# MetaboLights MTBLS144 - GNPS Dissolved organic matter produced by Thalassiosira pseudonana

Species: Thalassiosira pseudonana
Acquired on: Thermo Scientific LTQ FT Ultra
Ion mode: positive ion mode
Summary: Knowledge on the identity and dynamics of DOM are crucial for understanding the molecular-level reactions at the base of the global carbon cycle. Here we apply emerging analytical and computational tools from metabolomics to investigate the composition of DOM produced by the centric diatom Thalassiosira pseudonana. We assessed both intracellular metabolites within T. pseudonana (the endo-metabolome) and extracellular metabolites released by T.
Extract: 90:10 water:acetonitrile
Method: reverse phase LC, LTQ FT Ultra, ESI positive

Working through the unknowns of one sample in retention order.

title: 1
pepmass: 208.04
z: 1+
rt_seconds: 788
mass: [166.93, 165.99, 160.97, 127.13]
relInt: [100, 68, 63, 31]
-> Reads as inorganic or metal-containing ion. This scan alone may not settle the call.

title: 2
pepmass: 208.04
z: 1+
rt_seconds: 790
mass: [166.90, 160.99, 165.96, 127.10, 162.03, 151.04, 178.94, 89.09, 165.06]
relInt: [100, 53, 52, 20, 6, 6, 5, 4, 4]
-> Reads as inorganic or metal-containing ion.

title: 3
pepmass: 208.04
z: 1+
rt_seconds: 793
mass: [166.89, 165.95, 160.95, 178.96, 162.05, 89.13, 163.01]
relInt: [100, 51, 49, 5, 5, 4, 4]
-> Reads as inorganic or metal-containing ion. This scan alone may not settle the call.

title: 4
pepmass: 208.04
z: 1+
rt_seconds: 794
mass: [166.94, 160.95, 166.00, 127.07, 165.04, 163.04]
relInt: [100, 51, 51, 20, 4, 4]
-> Reads as inorganic or metal-containing ion. This scan alone may not settle the call.

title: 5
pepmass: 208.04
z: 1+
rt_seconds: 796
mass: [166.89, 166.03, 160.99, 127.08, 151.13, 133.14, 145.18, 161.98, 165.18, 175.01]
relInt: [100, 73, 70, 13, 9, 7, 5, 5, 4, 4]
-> Reads as inorganic or metal-containing ion. This scan alone may not settle the call.

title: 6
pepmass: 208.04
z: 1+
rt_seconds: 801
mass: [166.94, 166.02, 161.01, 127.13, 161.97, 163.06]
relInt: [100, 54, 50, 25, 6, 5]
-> Reads as inorganic or metal-containing ion. This scan alone may not settle the call.

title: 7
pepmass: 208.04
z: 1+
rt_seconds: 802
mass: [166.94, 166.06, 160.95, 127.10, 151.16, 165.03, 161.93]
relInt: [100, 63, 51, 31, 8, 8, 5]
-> Reads as inorganic or metal-containing ion. This scan alone may not settle the call.

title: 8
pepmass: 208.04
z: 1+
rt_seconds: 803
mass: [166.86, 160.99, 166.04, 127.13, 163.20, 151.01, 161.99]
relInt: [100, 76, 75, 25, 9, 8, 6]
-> Reads as inorganic or metal-containing ion. This scan alone may not settle the call.

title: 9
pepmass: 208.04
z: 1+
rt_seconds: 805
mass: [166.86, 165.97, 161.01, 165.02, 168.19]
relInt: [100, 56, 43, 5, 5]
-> Reads as inorganic or metal-containing ion. This scan alone may not settle the call.

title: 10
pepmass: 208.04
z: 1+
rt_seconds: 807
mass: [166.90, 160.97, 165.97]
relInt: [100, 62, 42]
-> Reads as inorganic or metal-containing ion. This scan alone may not settle the call.

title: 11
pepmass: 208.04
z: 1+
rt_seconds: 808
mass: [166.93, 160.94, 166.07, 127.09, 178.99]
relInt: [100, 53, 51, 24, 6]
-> Reads as inorganic or metal-containing ion. This scan alone may not settle the call.

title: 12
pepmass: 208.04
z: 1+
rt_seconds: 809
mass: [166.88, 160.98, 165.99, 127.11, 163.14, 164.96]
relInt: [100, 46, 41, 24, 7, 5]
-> Reads as inorganic or metal-containing ion. This scan alone may not settle the call.

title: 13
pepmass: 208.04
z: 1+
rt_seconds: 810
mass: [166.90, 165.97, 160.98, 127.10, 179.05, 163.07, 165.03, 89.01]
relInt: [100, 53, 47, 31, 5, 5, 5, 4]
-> Reads as inorganic or metal-containing ion. This scan alone may not settle the call.

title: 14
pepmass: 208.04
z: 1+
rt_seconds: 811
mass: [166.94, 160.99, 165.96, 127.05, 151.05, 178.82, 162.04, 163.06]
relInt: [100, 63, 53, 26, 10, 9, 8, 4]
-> Reads as inorganic or metal-containing ion. This scan alone may not settle the call.

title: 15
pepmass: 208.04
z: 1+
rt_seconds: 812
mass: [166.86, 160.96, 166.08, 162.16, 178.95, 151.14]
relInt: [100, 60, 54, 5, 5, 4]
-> Reads as inorganic or metal-containing ion.

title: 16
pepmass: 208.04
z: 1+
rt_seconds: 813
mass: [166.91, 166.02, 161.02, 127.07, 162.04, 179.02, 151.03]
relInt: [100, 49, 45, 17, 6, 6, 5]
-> Reads as inorganic or metal-containing ion. This scan alone may not settle the call.

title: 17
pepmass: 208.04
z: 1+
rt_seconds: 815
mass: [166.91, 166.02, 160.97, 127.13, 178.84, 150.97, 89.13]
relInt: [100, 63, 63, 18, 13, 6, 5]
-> Reads as inorganic or metal-containing ion. This scan alone may not settle the call.

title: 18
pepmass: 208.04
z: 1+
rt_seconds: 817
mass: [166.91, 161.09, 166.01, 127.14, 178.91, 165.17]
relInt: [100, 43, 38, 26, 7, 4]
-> Reads as inorganic or metal-containing ion. This scan alone may not settle the call.

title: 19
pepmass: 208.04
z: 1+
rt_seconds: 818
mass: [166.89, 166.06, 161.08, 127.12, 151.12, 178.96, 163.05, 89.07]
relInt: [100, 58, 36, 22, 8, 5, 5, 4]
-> Reads as inorganic or metal-containing ion. This scan alone may not settle the call.

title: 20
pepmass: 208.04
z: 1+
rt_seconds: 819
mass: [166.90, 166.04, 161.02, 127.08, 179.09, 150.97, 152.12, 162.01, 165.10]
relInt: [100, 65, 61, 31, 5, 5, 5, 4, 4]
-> Reads as inorganic or metal-containing ion. This scan alone may not settle the call.

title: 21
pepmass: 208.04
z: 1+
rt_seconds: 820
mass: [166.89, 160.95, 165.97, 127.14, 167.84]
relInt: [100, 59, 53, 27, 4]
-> Reads as inorganic or metal-containing ion. This scan alone may not settle the call.

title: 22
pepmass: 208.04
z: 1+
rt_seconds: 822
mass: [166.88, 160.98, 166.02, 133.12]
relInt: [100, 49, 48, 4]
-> Reads as inorganic or metal-containing ion. This scan alone may not settle the call.

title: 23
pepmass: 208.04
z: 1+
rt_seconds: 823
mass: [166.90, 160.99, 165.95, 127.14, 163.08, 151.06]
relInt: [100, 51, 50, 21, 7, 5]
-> Reads as inorganic or metal-containing ion. This scan alone may not settle the call.

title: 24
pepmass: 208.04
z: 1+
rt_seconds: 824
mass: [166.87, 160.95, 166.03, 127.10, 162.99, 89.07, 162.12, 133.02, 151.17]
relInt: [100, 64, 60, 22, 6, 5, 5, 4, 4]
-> Reads as inorganic or metal-containing ion. This scan alone may not settle the call.

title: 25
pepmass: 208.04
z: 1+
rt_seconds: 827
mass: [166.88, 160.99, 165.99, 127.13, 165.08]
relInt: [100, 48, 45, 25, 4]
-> Reads as inorganic or metal-containing ion. This scan alone may not settle the call.
